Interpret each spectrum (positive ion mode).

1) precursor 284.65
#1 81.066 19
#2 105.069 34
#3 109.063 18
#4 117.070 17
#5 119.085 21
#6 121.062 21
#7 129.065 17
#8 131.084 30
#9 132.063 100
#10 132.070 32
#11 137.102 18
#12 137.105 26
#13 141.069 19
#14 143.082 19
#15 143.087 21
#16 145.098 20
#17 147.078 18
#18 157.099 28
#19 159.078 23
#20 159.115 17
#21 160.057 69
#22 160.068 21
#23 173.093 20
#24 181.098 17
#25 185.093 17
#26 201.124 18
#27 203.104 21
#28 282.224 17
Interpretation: No confident match or formula. Retention 888 s.

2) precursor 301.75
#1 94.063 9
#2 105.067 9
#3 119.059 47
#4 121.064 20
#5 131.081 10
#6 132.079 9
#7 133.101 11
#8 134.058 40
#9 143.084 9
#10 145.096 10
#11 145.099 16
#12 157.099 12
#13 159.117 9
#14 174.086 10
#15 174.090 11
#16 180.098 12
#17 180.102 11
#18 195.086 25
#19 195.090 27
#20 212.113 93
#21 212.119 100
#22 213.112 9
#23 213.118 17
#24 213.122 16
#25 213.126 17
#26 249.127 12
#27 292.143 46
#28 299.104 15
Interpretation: No annotation. Retention 888 s.

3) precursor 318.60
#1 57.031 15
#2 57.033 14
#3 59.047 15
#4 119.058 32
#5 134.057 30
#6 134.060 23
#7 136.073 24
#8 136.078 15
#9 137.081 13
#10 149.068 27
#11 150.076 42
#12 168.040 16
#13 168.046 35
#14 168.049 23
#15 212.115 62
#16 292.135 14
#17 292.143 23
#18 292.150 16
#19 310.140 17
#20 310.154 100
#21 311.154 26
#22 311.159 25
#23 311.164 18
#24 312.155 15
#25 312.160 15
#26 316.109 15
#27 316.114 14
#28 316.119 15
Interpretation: Low-mass fragments fit 57.033 C3H5O+. Retention 888 s.

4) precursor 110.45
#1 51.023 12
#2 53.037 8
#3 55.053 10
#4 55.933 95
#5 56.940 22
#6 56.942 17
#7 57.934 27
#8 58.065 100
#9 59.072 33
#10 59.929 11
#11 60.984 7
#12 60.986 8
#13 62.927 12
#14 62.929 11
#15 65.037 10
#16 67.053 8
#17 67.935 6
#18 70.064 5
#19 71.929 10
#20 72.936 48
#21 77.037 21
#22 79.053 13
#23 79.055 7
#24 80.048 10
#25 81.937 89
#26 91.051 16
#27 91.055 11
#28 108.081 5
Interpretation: Unassigned. Retention 889 s.

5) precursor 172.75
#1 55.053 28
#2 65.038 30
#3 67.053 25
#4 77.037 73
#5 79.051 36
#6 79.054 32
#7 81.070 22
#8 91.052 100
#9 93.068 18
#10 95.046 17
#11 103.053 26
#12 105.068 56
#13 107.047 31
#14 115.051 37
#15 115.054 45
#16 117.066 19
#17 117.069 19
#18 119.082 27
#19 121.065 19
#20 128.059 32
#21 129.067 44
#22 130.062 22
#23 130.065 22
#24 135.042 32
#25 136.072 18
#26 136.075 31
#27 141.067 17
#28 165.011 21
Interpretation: Unassigned. Retention 889 s.

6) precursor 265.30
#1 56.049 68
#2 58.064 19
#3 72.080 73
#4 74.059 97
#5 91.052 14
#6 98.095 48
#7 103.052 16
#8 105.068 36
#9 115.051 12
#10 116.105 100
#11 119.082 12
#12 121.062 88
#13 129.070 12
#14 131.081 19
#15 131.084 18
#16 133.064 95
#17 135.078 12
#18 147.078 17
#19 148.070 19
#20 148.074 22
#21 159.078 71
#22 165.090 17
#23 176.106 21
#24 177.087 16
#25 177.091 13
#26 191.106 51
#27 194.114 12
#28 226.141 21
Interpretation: Low-mass fragments fit 56.049 C3H6N+. Retention 889 s.

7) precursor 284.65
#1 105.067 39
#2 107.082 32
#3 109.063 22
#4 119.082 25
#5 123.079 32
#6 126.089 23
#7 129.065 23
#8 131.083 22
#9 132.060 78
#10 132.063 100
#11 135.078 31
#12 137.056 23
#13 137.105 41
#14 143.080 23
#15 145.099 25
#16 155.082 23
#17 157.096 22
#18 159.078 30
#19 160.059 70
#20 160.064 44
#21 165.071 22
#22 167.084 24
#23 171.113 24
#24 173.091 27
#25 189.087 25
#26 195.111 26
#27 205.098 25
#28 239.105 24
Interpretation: Unknown. Retention 889 s.

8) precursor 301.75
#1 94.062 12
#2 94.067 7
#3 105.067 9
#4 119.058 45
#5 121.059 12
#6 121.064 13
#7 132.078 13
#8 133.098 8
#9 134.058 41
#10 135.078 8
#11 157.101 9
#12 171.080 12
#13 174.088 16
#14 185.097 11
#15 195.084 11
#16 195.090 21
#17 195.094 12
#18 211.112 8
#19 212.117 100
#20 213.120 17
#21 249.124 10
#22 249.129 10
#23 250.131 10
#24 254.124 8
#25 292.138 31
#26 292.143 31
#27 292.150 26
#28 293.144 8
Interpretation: Unknown. Retention 889 s.

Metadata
Study organism: Water
Material: river water passive sampler extract
Method: in-house method, reversed-phase LC-HRMS
Tags: Network
